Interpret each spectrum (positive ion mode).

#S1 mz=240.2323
55.055=2%
57.071=29% <C4H9+>
58.066=100% <C3H8N+>
67.055=3%
69.070=3%
71.086=15% <C5H11+>
80.948=2%
81.070=4%
83.086=4%
85.102=9% <C6H13+>
95.086=8% <C7H11+>
109.101=4%
222.232=5%
240.232=81% <C15H30NO+ (precursor)>
C15H30NO+; most likely C15H29NO as [M+H]+. No structure assigned. Retention 617 s.

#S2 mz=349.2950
57.071=34% <C4H9+>
69.070=8% <C5H9+>
71.086=22% <C5H11+>
81.070=13% <C6H9+>
85.102=14% <C6H13+>
89.060=100%
95.086=13% <C7H11+>
105.070=7% <C8H9+>
107.086=12% <C8H11+>
133.086=33%
133.100=8%
159.118=8% <C12H15+>
185.132=8%
195.122=17%
[M+H]+ of C19H40O5; a weak lead is 2-[2-[2-(2-undecoxyethoxy)ethoxy]ethoxy]ethanol, CCCCCCCCCCCOCCOCCOCCOCCO or something close to it. Likely class: Organooxygen compounds. Retention 614 s.
Chance of each structure for C19H40O5 [M+H]+: 0.43 2-[2-[2-(2-undecoxyethoxy)ethoxy]ethoxy]ethanol, CCCCCCCCCCCOCCOCCOCCOCCO | 0.57 none of these

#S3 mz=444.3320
57.071=73% <C4H9+ (piece *C(C)(C)C)>
87.045=4% <C4H7O2+>
89.060=100%
93.070=9% <C7H9+>
121.065=81% <C8H9O+>
133.086=54%
147.081=12% <C10H11O+>
165.091=49% <C10H13O2+>
177.112=9%
209.117=18% <C12H17O3+>
233.190=22% <C16H25O+ (piece *CCOc1ccc(C(C)(C)CC(C)(C)C)cc1)>
271.154=4% <C14H23O5+>
277.216=19%
315.180=47% <C16H27O6+ (piece *c1ccc(OCCOCCOCCOCCOCCO)cc1)>
Likely CC(C)(C)CC(C)(C)c1ccc(OCCOCCOCCOCCOCCO)cc1 (C24H42O6, [M+NH4]+). Retention 603 s.
Chance of each structure for C24H42O6 [M+NH4]+: 0.77 CC(C)(C)CC(C)(C)c1ccc(OCCOCCOCCOCCOCCO)cc1 | 0.23 none of these

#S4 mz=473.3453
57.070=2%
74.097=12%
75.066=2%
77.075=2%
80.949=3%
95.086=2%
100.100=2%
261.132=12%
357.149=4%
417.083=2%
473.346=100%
Fragments with one fitting formula: 95.086 C7H11+, 74.097 C4H12N+, 57.070 C4H9+. Retention 608 s.

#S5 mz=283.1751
55.055=6% <C4H7+>
57.071=10% <C4H9+>
69.071=9% <C5H9+>
71.086=6% <C5H11+>
81.070=6% <C6H9+>
83.086=9% <C6H11+>
87.045=4% <C4H7O2+>
89.060=100% <C4H9O2+>
93.071=5% <C7H9+>
95.086=12% <C7H11+>
109.102=7% <C8H13+>
121.102=5% <C9H13+>
133.086=21% <C6H13O3+>
209.133=5%
[M+H]+ of C12H26O7; probably Hexaethylene glycol, OCCOCCOCCOCCOCCOCCO or a near isomer. Retention 624 s.
Chance of each structure for C12H26O7 [M+H]+: 0.44 Hexaethylene glycol, OCCOCCOCCOCCOCCOCCO | 0.56 none of these

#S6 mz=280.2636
55.055=35% <C4H7+>
57.071=33% <C4H9+>
67.055=51% <C5H7+>
69.070=72% <C5H9+>
81.070=100% <C6H9+>
83.086=58% <C6H11+>
95.086=95% <C7H11+>
97.102=42% <C7H13+>
109.102=57% <C8H13+>
123.117=30% <C9H15+>
133.101=33% <C10H13+>
245.226=35%
263.237=35% <C18H31O+ (NH3 lost)>
265.118=79%
Tentatively the lipid FA 18:2 amide (C18H33NO, [M+H]+). Retention 616 s.

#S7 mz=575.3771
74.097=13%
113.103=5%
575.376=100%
Ion formula C28H56NaO10+; adduct and structure open. Another ion of the same compound would help confirm this. Retention 613 s.

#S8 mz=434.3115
53.935=3%
57.071=11% <C4H9+>
74.097=100% <C4H12N+>
80.948=7%
94.871=4%
183.938=3%
217.031=14%
217.057=8%
225.249=4%
303.307=4%
303.339=5%
Ion formula probably C22H44NO7+. This scan alone may not settle the call. Retention 612 s.

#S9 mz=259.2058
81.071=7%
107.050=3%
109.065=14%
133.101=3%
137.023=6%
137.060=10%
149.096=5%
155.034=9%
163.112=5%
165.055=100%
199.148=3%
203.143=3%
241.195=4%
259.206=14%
Ion formula probably C18H27O+. Much of the strong signal is not assigned to this ion. Retention 613 s.

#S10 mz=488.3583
57.071=69% <C4H9+ (piece *C(C)(C)C)>
87.045=7% <C4H7O2+>
89.060=100%
121.065=49% <C8H9O+>
133.086=50%
147.080=14% <C10H11O+>
165.091=35% <C10H13O2+>
177.112=12%
209.117=8% <C12H17O3+>
217.188=7%
217.214=7%
233.190=28% <C16H25O+ (piece *CCOc1ccc(C(C)(C)CC(C)(C)C)cc1)>
277.217=23%
359.206=16%
Likely CC(C)(C)CC(C)(C)c1ccc(OCCOCCOCCOCCOCCOCCO)cc1 (C26H46O7, [M+NH4]+). Likely class: Benzene and substituted derivatives. Retention 602 s.
Chance of each structure for C26H46O7 [M+NH4]+: 0.77 CC(C)(C)CC(C)(C)c1ccc(OCCOCCOCCOCCOCCOCCO)cc1 | 0.23 none of these

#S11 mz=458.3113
57.071=72% <C4H9+>
60.082=37%
74.097=100%
87.045=66% <C4H7O2+>
89.060=29%
103.039=95% <C4H7O3+>
121.065=56% <C8H9O+>
135.081=34% <C9H11O+>
149.096=12% <C10H13O+>
165.091=28% <C10H13O2+>
177.091=18% <C11H13O2+>
179.106=15%
197.117=42% <C11H17O3+>
329.159=12%
Ion formula probably C24H44NO7+. Retention 604 s.

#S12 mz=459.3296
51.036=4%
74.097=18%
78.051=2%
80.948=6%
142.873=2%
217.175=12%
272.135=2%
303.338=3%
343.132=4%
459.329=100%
Ion formula probably C23H48NaO7+. Another ion of the same compound would help confirm this. Retention 612 s.

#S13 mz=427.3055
57.071=75% <C4H9+>
87.045=4%
89.060=100%
93.070=12% <C7H9+>
119.049=3%
121.065=91% <C8H9O+>
133.086=38%
147.081=14% <C10H11O+>
165.091=40% <C10H13O2+>
177.112=4%
209.117=9% <C12H17O3+>
233.190=21% <C16H25O+>
277.216=12% <C18H29O2+>
315.180=8%
Tentatively CC(C)(C)CC(C)(C)c1ccc(OCCOCCOCCOCCOCCO)cc1 (C24H42O6, [M+H]+). Retention 602 s.
Chance of each structure for C24H42O6 [M+H]+: 0.69 CC(C)(C)CC(C)(C)c1ccc(OCCOCCOCCOCCOCCO)cc1 | 0.31 none of these

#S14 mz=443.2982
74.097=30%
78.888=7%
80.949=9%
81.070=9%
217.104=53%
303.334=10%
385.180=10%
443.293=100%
Fragments with one fitting formula: 81.070 C6H9+, 74.097 C4H12N+. Retention 615 s.

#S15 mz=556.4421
57.071=30% <C4H9+>
71.086=28% <C5H11+>
73.065=7% <C4H9O+>
74.097=11%
85.102=14% <C6H13+>
87.044=4%
89.060=100% <C4H9O2+>
97.101=3%
99.117=3%
117.091=3%
130.086=3%
133.086=37% <C6H13O3+>
177.113=10% <C8H17O4+>
303.325=3%
[M+NH4]+ of C28H58O9; probably Octaethylene glycol monododecyl ether, CCCCCCCCCCCCOCCOCCOCCOCCOCCOCCOCCOCCO or a near isomer. Likely class: Organooxygen compounds. Retention 627 s.
Chance of each structure for C28H58O9 [M+NH4]+: 0.74 Octaethylene glycol monododecyl ether, CCCCCCCCCCCCOCCOCCOCCOCCOCCOCCOCCOCCO | 0.26 none of these

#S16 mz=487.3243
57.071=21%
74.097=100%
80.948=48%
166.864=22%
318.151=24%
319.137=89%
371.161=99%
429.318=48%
Ion formula C24H48NaO8+; adduct and structure open. Retention 624 s.

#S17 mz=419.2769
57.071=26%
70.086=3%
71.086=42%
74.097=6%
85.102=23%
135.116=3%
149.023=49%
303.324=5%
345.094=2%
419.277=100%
Fragments with one fitting formula: 149.023 C8H5O3+, 85.102 C6H13+, 71.086 C5H11+. Retention 621 s.

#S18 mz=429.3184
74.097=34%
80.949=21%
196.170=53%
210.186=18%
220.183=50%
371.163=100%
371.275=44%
Ion formula probably C22H46NaO6+. Another ion of the same compound would help confirm this. Retention 614 s.

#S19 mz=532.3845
57.071=64% <C4H9+ (piece *C(C)(C)C)>
87.045=10% <C4H7O2+>
89.060=100%
93.070=4% <C7H9+>
121.065=41% <C8H9O+>
133.086=54%
147.081=11% <C10H11O+>
165.091=27% <C10H13O2+>
177.113=14%
191.107=4% <C12H15O2+>
209.117=9%
233.190=27% <C16H25O+ (piece *CCOc1ccc(C(C)(C)CC(C)(C)C)cc1)>
277.216=27%
403.233=9% <C20H35O8+ (piece *c1ccc(OCCOCCOCCOCCOCCOCCOCCO)cc1)>
Likely CC(C)(C)CC(C)(C)c1ccc(OCCOCCOCCOCCOCCOCCOCCO)cc1 (C28H50O8, [M+NH4]+). Likely class: Benzene and substituted derivatives. Retention 601 s.
Chance of each structure for C28H50O8 [M+NH4]+: 0.78 CC(C)(C)CC(C)(C)c1ccc(OCCOCCOCCOCCOCCOCCOCCO)cc1 | 0.22 none of these

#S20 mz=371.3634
57.071=12% <C4H9+>
73.047=4%
74.097=100% <C4H12N+>
91.058=15%
106.931=4%
123.998=3%
136.096=4%
165.055=5%
208.978=4%
210.975=9%
219.051=10%
285.010=9%
311.201=4%
Ion formula probably C22H47N2O2+. Retention 612 s.

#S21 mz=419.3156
51.072=5%
57.071=51% <C4H9+>
71.086=100% <C5H11+>
74.097=12%
82.116=5%
84.932=5%
85.102=43% <C6H13+>
127.036=6%
149.023=90% <C8H5O3+>
217.146=19%
217.172=19%
355.180=5%
C26H43O4+; most likely C26H42O4 as [M+H]+. No structure assigned. Likely class: Benzene and substituted derivatives. Retention 619 s.
Chance of each structure for C26H42O4 [M+H]+: 0.30 Diisononyl phthalate, CC(C)CCCCCCOC(=O)c1ccccc1C(=O)OCCCCCCC(C)C | 0.05 Bis(3,5,5-trimethylhexyl) phthalate, CC(CCOC(=O)c1ccccc1C(=O)OCCC(C)CC(C)(C)C)CC(C)(C)C | 0.03 bis(2,4-dimethylheptyl) benzene-1,2-dicarboxylate, CCCC(C)CC(C)COC(=O)c1ccccc1C(=O)OCC(C)CC(C)CCC | 0.62 none of these

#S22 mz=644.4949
57.071=6% <C4H9+>
61.094=3%
70.098=3%
74.097=20%
87.044=6% <C4H7O2+>
89.060=100% <C4H9O2+>
104.061=3%
133.086=43% <C6H13O3+>
177.112=11% <C8H17O4+>
216.919=24%
297.722=3%
303.307=3%
303.343=6%
575.849=3%
[M+NH4]+ of C32H66O11; a weak lead is CCCCCCCCCCCCOCCOCCOCCOCCOCCOCCOCCOCCOCCOCCO or something close to it. Likely class: Organooxygen compounds. Retention 620 s.
Chance of each structure for C32H66O11 [M+NH4]+: 0.63 CCCCCCCCCCCCOCCOCCOCCOCCOCCOCCOCCOCCOCCOCCO | 0.37 none of these

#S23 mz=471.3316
57.071=70% <C4H9+ (piece *C(C)(C)C)>
87.045=7% <C4H7O2+>
89.060=100%
91.055=3%
93.070=10% <C7H9+>
121.065=62% <C8H9O+>
133.086=38%
147.081=14% <C10H11O+>
149.096=4%
165.091=28% <C10H13O2+>
177.112=5%
209.117=7% <C12H17O3+>
233.190=25% <C16H25O+ (piece *CCOc1ccc(C(C)(C)CC(C)(C)C)cc1)>
277.216=17% <C18H29O2+ (piece *CCOCCOc1ccc(C(C)(C)CC(C)(C)C)cc1)>
Likely CC(C)(C)CC(C)(C)c1ccc(OCCOCCOCCOCCOCCOCCO)cc1 (C26H46O7, [M+H]+). Likely class: Benzene and substituted derivatives. Retention 602 s.
Chance of each structure for C26H46O7 [M+H]+: 0.77 CC(C)(C)CC(C)(C)c1ccc(OCCOCCOCCOCCOCCOCCO)cc1 | 0.23 none of these

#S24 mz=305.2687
57.071=47% <C4H9+>
69.071=23% <C5H9+>
80.050=100%
81.053=28%
89.060=36%
91.055=35% <C7H7+>
93.071=14% <C7H9+>
107.086=22% <C8H11+>
121.101=20% <C9H13+>
123.116=14% <C9H15+>
133.101=24% <C10H13+>
147.117=17% <C11H15+>
213.240=15%
221.153=40%
Ion formula C17H37O4+; adduct and structure open. Likely class: Organooxygen compounds. This scan alone may not settle the call. Retention 617 s.

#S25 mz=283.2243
57.071=21% <C4H9+>
67.055=12% <C5H7+>
69.070=19% <C5H9+>
71.086=13% <C5H11+>
81.070=15% <C6H9+>
83.086=18% <C6H11+>
95.086=20% <C7H11+>
97.102=9% <C7H13+>
107.086=10% <C8H11+>
109.102=10% <C8H13+>
121.101=11% <C9H13+>
135.117=12% <C10H15+>
268.977=10%
283.226=100% <C15H32NaO3+ (precursor)>
[M+Na]+ of C15H32O3; a weak lead is 2-(2-undecoxyethoxy)ethanol, CCCCCCCCCCCOCCOCCO or something close to it. Likely class: Organooxygen compounds. Another ion of the same compound would help confirm this. Retention 617 s.

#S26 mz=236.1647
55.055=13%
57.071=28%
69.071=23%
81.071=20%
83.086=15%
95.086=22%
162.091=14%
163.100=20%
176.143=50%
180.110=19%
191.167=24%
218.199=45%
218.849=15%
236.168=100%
Neutral losses: C2H4O2 to 176.143. Fragments with one fitting formula: 95.086 C7H11+, 83.086 C6H11+, 81.071 C6H9+. Retention 609 s.

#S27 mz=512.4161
57.071=30% <C4H9+>
69.071=3%
71.086=28% <C5H11+>
73.065=7% <C4H9O+>
74.097=13%
85.102=19% <C6H13+>
87.045=3%
89.060=100% <C4H9O2+>
97.102=3%
99.117=3%
117.091=3%
133.086=35% <C6H13O3+>
177.112=9% <C8H17O4+>
217.913=4%
[M+NH4]+ of C26H54O8; a weak lead is Dodecylheptaglycol, CCCCCCCCCCCCOCCOCCOCCOCCOCCOCCOCCO or something close to it. Likely class: Organooxygen compounds. Retention 628 s.
Chance of each structure for C26H54O8 [M+NH4]+: 0.53 Dodecylheptaglycol, CCCCCCCCCCCCOCCOCCOCCOCCOCCOCCOCCO | 0.47 none of these

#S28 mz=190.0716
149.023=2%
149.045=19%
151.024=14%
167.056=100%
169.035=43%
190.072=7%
Likely siloxane background ion. Retention 610 s.

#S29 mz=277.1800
57.071=19% <C4H9+>
83.050=4% <C5H7O+>
93.070=3%
179.107=17% <C11H15O2+ (C6H10O lost)>
219.138=3%
235.169=100% <C15H23O2+ (C2H2O lost)>
277.180=54% <C17H25O3+ (precursor)>
[M+H]+ of C17H24O3; a weak lead is (2,6-ditert-butyl-4-formylphenyl) acetate, CC(=O)Oc1c(C(C)(C)C)cc(C=O)cc1C(C)(C)C or something close to it. Retention 605 s.
Chance of each structure for C17H24O3 [M+H]+: 0.38 (2,6-ditert-butyl-4-formylphenyl) acetate, CC(=O)Oc1c(C(C)(C)C)cc(C=O)cc1C(C)(C)C | 0.05 (2,4-ditert-butyl-6-formylphenyl) acetate, CC(=O)Oc1c(C=O)cc(C(C)(C)C)cc1C(C)(C)C | 0.03 (3,6-ditert-butyl-2-formylphenyl) acetate, CC(=O)Oc1c(C(C)(C)C)ccc(C(C)(C)C)c1C=O | 0.03 CC(=O)OC=C1C=C(C(C)(C)C)C(=O)C(C(C)(C)C)=C1 | 0.51 none of these

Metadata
Source given for the study: environmental samples
Acquired on: Q Exactive HF
Preparation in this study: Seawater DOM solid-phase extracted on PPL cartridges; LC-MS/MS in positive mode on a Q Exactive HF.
Setting: incubation experiment E2
Extract: PPL solid-phase extraction
Method: LC-MS/MS positive mode, Q Exactive HF
Material: seawater dissolved organic matter
Dataset: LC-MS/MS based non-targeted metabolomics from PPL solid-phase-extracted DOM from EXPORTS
Tags: DOM, LC-MS/MS
MassIVE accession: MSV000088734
